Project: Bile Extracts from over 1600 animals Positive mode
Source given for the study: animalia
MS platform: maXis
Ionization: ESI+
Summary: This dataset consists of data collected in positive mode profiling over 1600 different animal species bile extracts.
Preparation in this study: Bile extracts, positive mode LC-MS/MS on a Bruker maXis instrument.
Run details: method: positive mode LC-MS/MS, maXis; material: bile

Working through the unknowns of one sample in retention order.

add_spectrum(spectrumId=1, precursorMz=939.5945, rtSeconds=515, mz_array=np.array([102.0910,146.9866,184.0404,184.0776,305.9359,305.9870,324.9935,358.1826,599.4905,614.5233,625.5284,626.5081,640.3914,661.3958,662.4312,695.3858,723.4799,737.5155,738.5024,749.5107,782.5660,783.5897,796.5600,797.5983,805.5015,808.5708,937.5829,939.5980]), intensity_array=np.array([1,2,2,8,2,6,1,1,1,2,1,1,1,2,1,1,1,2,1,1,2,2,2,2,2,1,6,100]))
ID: Best ion formula, uncertain: C51H88O13P+. A better scan would help confirm this.
Peak assignments: 939.5980 C51H88O13P+ (precursor); 723.4799 C37H72O11P+; 695.3858 C37H60O10P+; 625.5284 C38H74O4P+; 324.9935 C9H10O11P+

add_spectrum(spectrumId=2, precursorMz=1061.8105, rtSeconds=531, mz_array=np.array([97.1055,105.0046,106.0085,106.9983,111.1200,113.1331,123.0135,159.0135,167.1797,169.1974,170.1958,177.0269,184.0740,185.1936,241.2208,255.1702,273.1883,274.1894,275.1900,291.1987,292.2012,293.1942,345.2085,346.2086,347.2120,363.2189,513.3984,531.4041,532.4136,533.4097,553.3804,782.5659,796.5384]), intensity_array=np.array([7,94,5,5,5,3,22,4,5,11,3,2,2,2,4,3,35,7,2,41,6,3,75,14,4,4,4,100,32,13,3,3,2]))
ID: Ion formula C60H117O10S2+; adduct and structure open. This ion alone may not settle the call. Much of the strong signal is not assigned to this ion.

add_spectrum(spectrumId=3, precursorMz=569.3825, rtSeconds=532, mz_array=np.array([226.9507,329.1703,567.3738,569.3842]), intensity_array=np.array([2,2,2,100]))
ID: Ion formula C33H54NaO6+; adduct and structure open. This ion alone may not settle the call.

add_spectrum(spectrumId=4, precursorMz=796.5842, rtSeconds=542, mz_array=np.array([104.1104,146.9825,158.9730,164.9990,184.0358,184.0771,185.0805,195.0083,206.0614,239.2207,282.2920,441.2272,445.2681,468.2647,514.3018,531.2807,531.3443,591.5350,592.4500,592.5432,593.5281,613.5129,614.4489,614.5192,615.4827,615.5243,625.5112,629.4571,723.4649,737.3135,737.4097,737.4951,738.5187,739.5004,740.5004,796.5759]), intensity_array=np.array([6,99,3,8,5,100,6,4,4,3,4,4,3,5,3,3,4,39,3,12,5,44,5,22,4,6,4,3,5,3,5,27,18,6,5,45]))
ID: Best ion formula, uncertain: C45H83NO8P+.
Peak assignments: 796.5759 C45H83NO8P+ (precursor); 625.5112 C34H74O7P+ (C11H9NO lost); 614.4489 C34H65NO6P+ (C11H18O2 lost); 591.5350 C38H71O4+; 531.3443 C28H52O7P+; 184.0771 C12H10NO+; 184.0358 C4H11NO5P+; 146.9825 C4H4O4P+

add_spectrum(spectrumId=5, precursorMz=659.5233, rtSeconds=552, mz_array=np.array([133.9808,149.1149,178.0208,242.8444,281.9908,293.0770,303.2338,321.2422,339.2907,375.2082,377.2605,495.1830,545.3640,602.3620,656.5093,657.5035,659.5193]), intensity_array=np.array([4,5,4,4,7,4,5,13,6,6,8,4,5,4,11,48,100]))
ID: Ion formula C39H72NaO6+; adduct and structure open. A better scan would help confirm this.

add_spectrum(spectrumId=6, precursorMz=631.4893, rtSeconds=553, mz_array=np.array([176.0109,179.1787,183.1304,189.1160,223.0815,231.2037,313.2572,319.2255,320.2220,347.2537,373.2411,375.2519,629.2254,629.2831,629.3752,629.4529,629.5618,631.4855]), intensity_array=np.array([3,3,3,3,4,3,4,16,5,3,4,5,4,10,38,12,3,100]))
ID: Best ion formula, uncertain: C37H68NaO6+. A better scan would help confirm this.

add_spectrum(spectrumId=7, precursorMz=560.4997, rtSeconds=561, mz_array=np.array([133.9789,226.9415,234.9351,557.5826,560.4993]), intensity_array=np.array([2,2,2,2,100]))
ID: Best ion formula, uncertain: C36H66NO3+. A better scan would help confirm this.

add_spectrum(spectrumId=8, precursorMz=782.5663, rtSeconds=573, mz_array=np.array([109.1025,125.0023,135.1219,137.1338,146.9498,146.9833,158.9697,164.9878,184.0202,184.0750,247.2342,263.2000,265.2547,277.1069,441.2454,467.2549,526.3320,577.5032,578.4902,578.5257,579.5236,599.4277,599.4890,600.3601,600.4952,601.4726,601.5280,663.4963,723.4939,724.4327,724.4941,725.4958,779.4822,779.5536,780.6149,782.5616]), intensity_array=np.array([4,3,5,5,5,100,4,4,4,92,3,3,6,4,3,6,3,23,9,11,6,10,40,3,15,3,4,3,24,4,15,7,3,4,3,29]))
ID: A weak lead: PC 36:4, C44H80NO8P, [M+H]+.
Peak assignments: 782.5616 C44H81NO8P+ (precursor); 724.4941 C40H71NO8P+ (C4H10 lost); 723.4939 C41H72O8P+ (C3H9N lost); 578.4902 C32H69NO5P+; 467.2549 C25H40O6P+; 265.2547 C18H33O+; 184.0750 C12H10NO+; 146.9833 C4H4O4P+; 137.1338 C10H17+

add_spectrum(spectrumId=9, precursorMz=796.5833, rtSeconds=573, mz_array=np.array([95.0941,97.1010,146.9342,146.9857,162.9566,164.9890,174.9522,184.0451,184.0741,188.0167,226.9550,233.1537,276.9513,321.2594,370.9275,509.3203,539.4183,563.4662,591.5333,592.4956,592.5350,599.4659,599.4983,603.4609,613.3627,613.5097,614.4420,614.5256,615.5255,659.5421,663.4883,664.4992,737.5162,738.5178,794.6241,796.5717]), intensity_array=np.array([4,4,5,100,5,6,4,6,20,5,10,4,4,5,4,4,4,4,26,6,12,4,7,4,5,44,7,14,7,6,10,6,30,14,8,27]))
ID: Best ion formula, uncertain: C45H83NO8P+.
Peak assignments: 737.5162 C42H74O8P+ (C3H9N lost); 592.4956 C36H66NO5+; 591.5333 C38H71O4+; 563.4662 C35H63O5+; 539.4183 C32H60O4P+; 509.3203 C25H50O8P+; 321.2594 C24H33+; 233.1537 C15H21O2+; 97.1010 C7H13+

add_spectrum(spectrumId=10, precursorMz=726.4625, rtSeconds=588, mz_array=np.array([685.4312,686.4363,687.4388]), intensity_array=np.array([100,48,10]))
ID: Ranked ion formulas (unconfirmed): C35H68NO14+ (91% of fragment height).

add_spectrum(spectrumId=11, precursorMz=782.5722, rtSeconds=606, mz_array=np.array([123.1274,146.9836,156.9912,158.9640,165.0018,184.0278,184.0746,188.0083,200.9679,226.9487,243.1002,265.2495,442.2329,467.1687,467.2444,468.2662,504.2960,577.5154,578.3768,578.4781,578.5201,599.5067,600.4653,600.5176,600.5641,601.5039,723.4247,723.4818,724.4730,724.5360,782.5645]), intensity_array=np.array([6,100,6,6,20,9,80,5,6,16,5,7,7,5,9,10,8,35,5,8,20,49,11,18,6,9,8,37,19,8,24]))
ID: C42H82NNaO8P+; most likely C42H82NO8P as [M+Na]+. No structure assigned. Class: Glycerophospholipids. A better scan would help confirm this.
Peak assignments: 782.5645 C42H82NNaO8P+ (precursor); 599.5067 C39H67O4+ (C3H15NNaO4P lost); 468.2662 C19H44NNaO8P+; 442.2329 C20H38NNaO6P+; 265.2495 C16H34NaO+; 188.0083 C4H8NNaO4P+; 146.9836 C4H4O4P+

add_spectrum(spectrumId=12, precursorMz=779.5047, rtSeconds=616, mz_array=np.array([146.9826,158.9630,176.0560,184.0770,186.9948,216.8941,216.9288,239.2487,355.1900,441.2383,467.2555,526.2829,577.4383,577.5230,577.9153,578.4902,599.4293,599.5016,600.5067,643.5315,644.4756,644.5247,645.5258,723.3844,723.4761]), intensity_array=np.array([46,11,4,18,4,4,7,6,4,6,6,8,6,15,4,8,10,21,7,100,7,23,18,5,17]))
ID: Best ion formula, uncertain: C42H77KO8P+. This ion alone may not settle the call.
Peak assignments: 723.4761 C39H73KO7P+ (C3H4O lost); 216.9288 C4H3KO6P+

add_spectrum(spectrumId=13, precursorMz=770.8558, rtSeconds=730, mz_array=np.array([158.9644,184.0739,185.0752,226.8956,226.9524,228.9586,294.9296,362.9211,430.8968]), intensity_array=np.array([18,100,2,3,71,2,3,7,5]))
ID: Reads as salt cluster ion (C11H7O18F6Na10+). A better scan would help confirm this.

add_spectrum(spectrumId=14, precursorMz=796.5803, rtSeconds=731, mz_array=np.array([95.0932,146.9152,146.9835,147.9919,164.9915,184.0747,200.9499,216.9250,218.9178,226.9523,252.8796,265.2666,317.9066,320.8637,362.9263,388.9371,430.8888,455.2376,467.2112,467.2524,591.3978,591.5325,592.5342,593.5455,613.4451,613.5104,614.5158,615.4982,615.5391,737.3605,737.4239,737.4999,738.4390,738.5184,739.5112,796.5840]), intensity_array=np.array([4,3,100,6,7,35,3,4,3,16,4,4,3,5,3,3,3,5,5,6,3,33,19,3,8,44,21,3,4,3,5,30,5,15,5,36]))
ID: Best ion formula, uncertain: C45H83NO8P+.
Peak assignments: 796.5840 C45H83NO8P+ (precursor); 591.5325 C38H71O4+; 467.2524 C25H40O6P+; 146.9835 C4H4O4P+

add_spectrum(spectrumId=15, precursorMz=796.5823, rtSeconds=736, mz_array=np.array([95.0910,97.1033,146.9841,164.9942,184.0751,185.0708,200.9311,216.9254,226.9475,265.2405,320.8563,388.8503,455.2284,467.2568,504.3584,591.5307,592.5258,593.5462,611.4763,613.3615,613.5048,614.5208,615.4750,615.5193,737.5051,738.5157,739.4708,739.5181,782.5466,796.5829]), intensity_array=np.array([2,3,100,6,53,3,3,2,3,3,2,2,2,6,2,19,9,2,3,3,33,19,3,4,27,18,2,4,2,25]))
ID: Best ion formula, uncertain: C45H83NO8P+.
Peak assignments: 796.5829 C45H83NO8P+ (precursor); 737.5051 C42H74O8P+ (C3H9N lost); 614.5208 C36H73NO4P+ (C9H10O4 lost); 467.2568 C25H40O6P+; 184.0751 C12H10NO+; 164.9942 C4H6O5P+; 146.9841 C4H4O4P+

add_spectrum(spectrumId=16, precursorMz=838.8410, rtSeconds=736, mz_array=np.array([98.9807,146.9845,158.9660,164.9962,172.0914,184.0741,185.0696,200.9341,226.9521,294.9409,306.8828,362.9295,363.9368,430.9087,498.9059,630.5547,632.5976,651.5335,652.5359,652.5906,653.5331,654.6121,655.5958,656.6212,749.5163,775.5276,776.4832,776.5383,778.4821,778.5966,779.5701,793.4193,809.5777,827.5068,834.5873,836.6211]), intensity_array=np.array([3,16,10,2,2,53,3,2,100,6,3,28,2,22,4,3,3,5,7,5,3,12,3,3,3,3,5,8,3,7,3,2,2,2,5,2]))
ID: Reads as salt cluster ion (C12H8O20F6Na11+). A better scan would help confirm this.
